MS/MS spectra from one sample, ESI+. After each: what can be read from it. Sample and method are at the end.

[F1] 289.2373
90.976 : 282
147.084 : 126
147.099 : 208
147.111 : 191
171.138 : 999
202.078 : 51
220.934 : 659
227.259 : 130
Likely formula C16H32O4 ([M+H]+, ion C16H33O4+). Some main peaks are unassigned, so the spectrum may be mixed. RT = 474 s

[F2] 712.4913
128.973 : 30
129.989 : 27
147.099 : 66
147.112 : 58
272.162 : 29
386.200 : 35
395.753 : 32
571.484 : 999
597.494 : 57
Tentatively the lipid PA 36:5 (C39H67O8P, [M+NH4]+). (p = 0.57). RT = 480 s.
Peak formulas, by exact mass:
m/z 571.484 C34H68O4P+ (loss of C5H3NO4)

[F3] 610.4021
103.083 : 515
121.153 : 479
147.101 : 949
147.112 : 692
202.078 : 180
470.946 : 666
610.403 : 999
Fragments with one fitting formula: 147.112 C6H15N2O2+, 147.101 C7H15O3+. RT = 481 s

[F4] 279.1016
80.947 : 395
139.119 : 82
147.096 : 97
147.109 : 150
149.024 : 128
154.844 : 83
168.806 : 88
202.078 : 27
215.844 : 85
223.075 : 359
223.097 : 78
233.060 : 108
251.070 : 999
Tentative composition C18H15O3+. (p = 0.67). RT = 486 s.
Peak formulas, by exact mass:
m/z 251.070 C16H11O3+ (loss of C2H4)
m/z 233.060 C16H9O2+ (loss of C2H6O)
m/z 223.075 C15H11O2+ (loss of C3H4O)
m/z 149.024 C8H5O3+ (loss of C10H10)

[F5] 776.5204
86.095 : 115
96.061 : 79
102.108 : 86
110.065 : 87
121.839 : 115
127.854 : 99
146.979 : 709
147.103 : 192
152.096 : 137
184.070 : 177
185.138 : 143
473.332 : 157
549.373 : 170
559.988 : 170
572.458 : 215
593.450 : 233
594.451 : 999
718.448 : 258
Likely the lipid PC 34:4 (C42H76NO8P, [M+Na]+). RT = 486 s

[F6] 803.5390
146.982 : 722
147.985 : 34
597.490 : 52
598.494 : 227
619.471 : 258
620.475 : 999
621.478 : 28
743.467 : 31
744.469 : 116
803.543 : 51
Likely the lipid PC 36:5 (C44H78NO8P, [M+Na]+). What was isolated is the M+1 isotope of that ion. (p = 0.76). RT = 494 s

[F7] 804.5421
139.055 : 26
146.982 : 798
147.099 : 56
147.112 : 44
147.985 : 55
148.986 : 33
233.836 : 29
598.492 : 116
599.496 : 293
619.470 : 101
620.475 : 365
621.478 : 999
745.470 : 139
Tentatively the lipid PC 36:5 (C44H78NO8P, [M+Na]+). What was isolated is the M+2 isotope of that ion. (p = 0.69). RT = 495 s

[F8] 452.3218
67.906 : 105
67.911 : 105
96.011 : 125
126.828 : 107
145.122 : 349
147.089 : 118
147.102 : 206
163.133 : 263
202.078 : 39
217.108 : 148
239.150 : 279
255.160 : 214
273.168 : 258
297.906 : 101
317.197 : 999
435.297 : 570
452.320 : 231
Tentative composition C22H46NO8+. RT = 496 s

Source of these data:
Instrument: Orbitrap ID-X
Preparation in this study: Reverse phase Acquity HSS T3 column (2.1x150 mm, 1.8 um), ACN/water and IPA/ACN with ammonium formate and formic acid, 23 min gradient; Orbitrap ID-X, positive mode, MSn with ion trap MS3.
Sample: method: reverse phase, positive mode, MS/MS without DDA, Orbitrap ID-X; run type: pooled QC
Dataset: Komagataella phaffii lipids RP IDX
Keywords: yeast, RP, lipids
Accession: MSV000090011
